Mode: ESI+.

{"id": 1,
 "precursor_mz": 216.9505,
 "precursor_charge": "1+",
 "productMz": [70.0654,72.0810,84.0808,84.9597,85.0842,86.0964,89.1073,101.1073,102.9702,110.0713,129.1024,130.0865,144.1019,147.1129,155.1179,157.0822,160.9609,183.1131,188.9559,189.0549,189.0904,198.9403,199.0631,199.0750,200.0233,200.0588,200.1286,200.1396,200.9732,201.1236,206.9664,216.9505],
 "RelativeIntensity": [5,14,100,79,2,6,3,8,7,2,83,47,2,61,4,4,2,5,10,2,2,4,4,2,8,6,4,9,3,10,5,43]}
Reads as inorganic or metal-containing ion. This scan alone may not settle the call. Eluted at 0.2 min.

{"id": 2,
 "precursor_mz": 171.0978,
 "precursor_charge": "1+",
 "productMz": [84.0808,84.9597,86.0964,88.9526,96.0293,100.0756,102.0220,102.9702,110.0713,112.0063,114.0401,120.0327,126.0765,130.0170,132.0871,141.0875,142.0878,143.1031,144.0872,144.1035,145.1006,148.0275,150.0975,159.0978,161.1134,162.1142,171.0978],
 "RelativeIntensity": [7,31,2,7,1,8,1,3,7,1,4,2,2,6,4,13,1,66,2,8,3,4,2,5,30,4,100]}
Neutral losses: CO to 143.1031, CH2O to 141.0875. No formula scored well. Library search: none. Eluted at 0.2 min.

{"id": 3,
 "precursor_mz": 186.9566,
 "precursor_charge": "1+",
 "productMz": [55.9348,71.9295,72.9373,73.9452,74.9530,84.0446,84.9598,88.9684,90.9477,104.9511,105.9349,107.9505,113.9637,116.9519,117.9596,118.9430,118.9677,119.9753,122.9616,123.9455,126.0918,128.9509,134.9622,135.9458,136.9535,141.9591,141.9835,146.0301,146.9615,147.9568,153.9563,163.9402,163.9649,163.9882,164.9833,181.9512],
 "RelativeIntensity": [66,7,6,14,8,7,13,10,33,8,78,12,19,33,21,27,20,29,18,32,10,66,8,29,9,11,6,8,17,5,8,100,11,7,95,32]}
Reads as inorganic or metal-containing ion. Eluted at 0.1 min.

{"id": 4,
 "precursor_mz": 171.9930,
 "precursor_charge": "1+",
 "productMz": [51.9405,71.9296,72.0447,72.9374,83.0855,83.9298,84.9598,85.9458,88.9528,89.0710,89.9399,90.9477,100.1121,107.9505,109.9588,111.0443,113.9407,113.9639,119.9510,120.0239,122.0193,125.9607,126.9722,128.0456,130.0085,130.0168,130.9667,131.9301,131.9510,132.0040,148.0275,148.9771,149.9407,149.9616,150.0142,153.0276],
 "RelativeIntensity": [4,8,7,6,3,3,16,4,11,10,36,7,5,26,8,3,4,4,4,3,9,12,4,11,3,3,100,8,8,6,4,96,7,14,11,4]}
Reads as inorganic or metal-containing ion. Eluted at 0.1 min.

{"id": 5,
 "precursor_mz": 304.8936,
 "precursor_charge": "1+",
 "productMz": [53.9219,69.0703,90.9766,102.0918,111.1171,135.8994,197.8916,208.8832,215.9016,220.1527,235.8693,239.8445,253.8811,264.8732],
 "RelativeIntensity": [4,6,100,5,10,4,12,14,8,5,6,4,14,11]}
Reads as inorganic or metal-containing ion. Eluted at 0.1 min.

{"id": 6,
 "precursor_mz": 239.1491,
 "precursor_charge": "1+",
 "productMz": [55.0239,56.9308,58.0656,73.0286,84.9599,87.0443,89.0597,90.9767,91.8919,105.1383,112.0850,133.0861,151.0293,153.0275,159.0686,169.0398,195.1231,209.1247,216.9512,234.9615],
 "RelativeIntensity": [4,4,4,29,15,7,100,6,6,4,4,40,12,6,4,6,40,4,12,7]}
[M+H]+ of C10H22O6; best candidate, uncertain: pentaethylene glycol, OCCOCCOCCOCCOCCO. Eluted at 0.1 min.
Fragment ions: 195.1231 C8H19O5+ loss of C2H4O | 133.0861 C6H13O3+ | 89.0597 C4H9O2+ | 87.0443 C4H7O2+ | 73.0286 C3H5O2+
Ranked candidates for C10H22O6 [M+H]+: 0.70 pentaethylene glycol, OCCOCCOCCOCCOCCO | 0.30 other

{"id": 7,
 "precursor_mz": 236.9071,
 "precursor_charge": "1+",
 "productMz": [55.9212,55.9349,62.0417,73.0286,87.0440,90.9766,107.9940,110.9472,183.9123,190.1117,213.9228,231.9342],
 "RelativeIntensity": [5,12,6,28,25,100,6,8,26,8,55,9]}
Reads as inorganic or metal-containing ion. Eluted at 0.1 min.

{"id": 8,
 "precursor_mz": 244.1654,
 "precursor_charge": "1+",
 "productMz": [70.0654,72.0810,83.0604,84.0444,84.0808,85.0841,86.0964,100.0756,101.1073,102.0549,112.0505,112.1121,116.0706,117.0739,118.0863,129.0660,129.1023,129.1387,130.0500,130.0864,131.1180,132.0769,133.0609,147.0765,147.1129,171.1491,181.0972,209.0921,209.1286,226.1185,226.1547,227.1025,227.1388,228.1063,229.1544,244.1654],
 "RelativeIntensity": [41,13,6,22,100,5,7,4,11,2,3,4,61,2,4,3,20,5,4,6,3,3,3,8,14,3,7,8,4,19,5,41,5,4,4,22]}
Tentatively Lysylproline, NCCCCC(N)C(=O)N1CCCC1C(=O)O or a related isomer (C11H21N3O3, [M+H]+). Likely class: Carboxylic acids and derivatives. Eluted at 0.2 min.
Fragment ions: 244.1654 precursor | 227.1388 C11H19N2O3+ loss of NH3 | 226.1547 C11H20N3O2+ loss of H2O | 181.0972 C9H13N2O2+ loss of C2H9NO | 147.1129 C6H15N2O2+ loss of C5H7NO | 147.0765 C5H11N2O3+ loss of C6H11N | 130.0864 C6H12NO2+ | 129.1387 C7H17N2+ | 129.1023 C6H13N2O+ | 116.0706 C5H10NO2+ | 101.1073 C5H13N2+ | 100.0756 C5H10NO+ | 86.0964 C5H12N+ | 84.0808 C5H10N+ | 84.0444 C4H6NO+ | 83.0604 C4H7N2+ | 72.0810 C4H10N+ | 70.0654 C4H8N+
Ranked candidates for C11H21N3O3 [M+H]+: 0.61 Lysylproline, NCCCCC(N)C(=O)N1CCCC1C(=O)O | 0.39 other

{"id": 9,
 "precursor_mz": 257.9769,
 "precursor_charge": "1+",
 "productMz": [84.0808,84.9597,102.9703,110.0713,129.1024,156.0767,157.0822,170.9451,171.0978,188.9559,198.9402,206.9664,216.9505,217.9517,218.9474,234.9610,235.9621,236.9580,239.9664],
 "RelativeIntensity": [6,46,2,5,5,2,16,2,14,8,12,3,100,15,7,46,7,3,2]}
Reads as inorganic or metal-containing ion. Eluted at 0.2 min.

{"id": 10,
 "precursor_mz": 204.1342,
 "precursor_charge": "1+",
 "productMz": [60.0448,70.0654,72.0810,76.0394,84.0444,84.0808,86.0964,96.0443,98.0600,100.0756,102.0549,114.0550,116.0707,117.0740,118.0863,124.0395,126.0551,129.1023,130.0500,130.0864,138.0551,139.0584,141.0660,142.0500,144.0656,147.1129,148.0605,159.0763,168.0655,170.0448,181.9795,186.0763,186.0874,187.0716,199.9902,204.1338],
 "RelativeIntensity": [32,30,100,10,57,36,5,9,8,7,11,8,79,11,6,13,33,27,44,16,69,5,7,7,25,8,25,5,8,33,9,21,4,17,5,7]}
Ion C8H18N3O3+, likely [M+H]+ of C8H17N3O3; structure open. Eluted at 0.2 min.
Fragment ions: 204.1338 precursor | 159.0763 C6H11N2O3+ loss of C2H7N | 147.1129 C6H15N2O2+ loss of C2H3NO | 144.0656 C6H10NO3+ loss of C2H8N2 | 141.0660 C6H9N2O2+ loss of C2H9NO | 130.0864 C6H12NO2+ loss of C2H6N2O | 130.0500 C5H8NO3+ loss of C3H10N2 | 129.1023 C6H13N2O+ loss of C2H5NO2 | 126.0551 C6H8NO2+ loss of C2H10N2O | 118.0863 C5H12NO2+ loss of C3H6N2O | 116.0707 C5H10NO2+ loss of C3H8N2O | 114.0550 C5H8NO2+ loss of C3H10N2O | 102.0549 C4H8NO2+ | 100.0756 C5H10NO+ | 98.0600 C5H8NO+ | 96.0443 C5H6NO+ | 86.0964 C5H12N+ | 84.0808 C5H10N+ | 84.0444 C4H6NO+ | 76.0394 C2H6NO2+ | 72.0810 C4H10N+ | 70.0654 C4H8N+ | 60.0448 C2H6NO+

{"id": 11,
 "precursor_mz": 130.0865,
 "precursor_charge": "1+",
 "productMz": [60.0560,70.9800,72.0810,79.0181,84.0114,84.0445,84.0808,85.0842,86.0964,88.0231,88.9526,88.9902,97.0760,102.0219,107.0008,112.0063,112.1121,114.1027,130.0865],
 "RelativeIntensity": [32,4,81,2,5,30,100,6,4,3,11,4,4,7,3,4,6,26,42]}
[M+H]+ of C6H11NO2; best candidate, uncertain: Pipecolic acid, O=C(O)C1CCCCN1. Likely class: Carboxylic acids and derivatives. Eluted at 0.2 min.
Fragment ions: 130.0865 precursor | 86.0964 C5H12N+ loss of CO2 | 84.0808 C5H10N+ loss of CH2O2 | 84.0445 C4H6NO+ loss of C2H6O | 72.0810 C4H10N+ loss of C2H2O2
Ranked candidates for C6H11NO2 [M+H]+: 0.61 Pipecolic acid, O=C(O)C1CCCCN1 | 0.39 other

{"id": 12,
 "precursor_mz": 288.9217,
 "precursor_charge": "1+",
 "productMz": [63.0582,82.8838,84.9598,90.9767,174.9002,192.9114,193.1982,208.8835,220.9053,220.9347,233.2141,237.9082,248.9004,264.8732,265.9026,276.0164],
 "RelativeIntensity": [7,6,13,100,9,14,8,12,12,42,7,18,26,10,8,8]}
Reads as inorganic or metal-containing ion. Eluted at 0.1 min.

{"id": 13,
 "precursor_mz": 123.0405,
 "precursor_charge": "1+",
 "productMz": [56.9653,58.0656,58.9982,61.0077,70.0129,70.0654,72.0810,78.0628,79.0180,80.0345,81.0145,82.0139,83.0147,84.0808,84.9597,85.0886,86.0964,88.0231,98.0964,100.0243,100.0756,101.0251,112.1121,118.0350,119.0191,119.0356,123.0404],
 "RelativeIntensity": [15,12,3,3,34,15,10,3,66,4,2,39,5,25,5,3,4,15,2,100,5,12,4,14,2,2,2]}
Reads as magnesium adduct ion (MgC4H7N2O+). Eluted at 0.2 min.

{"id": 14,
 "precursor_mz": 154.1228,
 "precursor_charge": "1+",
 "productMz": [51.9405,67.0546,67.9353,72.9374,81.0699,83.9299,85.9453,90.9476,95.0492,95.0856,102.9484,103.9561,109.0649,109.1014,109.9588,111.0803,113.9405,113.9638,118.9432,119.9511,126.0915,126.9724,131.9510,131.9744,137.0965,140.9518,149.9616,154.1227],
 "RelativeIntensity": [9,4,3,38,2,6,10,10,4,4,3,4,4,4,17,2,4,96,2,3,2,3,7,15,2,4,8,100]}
Reads as inorganic or metal-containing ion. Eluted at 0.2 min.

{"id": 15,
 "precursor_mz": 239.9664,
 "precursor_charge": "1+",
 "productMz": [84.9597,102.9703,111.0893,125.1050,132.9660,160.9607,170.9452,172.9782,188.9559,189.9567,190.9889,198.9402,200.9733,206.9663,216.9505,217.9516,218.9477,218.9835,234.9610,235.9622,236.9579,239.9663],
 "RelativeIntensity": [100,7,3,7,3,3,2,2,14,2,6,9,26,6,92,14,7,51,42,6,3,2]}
Reads as inorganic or metal-containing ion. Eluted at 0.2 min.

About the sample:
Species: Homo sapiens
Acquired on: Q Exactive
Preparation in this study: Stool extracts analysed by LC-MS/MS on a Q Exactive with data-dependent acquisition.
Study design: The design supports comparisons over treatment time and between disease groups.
Material: feces
Time: week 2
Clinical group: ulcerative colitis
Dataset: Untargeted Metabolomics Samples UCSD
